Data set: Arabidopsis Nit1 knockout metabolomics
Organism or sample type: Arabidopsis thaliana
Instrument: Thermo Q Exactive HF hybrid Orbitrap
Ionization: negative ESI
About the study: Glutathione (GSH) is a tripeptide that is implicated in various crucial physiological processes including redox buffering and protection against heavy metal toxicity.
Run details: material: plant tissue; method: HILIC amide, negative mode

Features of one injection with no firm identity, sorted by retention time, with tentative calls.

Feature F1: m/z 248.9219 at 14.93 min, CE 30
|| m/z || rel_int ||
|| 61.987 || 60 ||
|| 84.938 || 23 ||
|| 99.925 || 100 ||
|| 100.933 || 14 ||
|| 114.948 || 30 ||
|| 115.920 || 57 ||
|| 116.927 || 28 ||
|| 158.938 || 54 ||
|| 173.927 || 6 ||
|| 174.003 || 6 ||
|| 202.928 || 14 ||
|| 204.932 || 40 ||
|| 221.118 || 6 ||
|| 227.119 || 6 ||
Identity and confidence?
Likely inorganic or metal-containing ion. Estimated probability 0.80.

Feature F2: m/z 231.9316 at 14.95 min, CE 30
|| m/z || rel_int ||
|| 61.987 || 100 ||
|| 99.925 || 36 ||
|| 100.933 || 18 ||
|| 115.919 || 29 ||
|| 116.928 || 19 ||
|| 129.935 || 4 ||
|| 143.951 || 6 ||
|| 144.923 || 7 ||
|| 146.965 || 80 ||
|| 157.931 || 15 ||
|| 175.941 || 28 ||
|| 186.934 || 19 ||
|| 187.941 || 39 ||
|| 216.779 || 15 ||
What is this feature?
Likely inorganic or metal-containing ion. Estimated probability 0.80.

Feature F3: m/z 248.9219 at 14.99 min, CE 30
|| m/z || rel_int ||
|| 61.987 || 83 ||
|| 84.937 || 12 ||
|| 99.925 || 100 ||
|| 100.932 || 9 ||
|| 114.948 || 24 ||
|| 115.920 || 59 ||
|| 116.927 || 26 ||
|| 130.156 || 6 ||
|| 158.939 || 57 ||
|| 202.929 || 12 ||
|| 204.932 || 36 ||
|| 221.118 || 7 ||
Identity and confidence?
Likely inorganic or metal-containing ion. Estimated probability 0.80.

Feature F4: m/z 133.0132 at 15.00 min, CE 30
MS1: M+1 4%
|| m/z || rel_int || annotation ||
|| 70.955 || 8 ||  ||
|| 71.013 || 65 || C3H3O2- (CH2O3 lost) ||
|| 89.023 || 8 || C3H5O3- (CO2 lost) ||
|| 93.942 || 7 ||  ||
|| 101.077 || 7 ||  ||
|| 115.003 || 100 || C4H3O4- (H2O lost) ||
|| 133.013 || 29 || C4H5O5- (precursor) ||
What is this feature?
The ion is C4H5O5-. A better scan would help confirm this. Estimated probability 0.94.

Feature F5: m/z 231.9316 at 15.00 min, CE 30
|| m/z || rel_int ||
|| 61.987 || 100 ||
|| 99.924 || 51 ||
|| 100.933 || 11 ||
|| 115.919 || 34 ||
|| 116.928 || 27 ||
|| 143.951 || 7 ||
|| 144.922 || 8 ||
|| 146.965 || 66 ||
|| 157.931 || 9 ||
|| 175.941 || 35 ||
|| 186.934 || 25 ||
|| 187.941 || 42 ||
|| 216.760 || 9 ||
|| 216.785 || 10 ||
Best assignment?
Likely inorganic or metal-containing ion. Estimated probability 0.80.
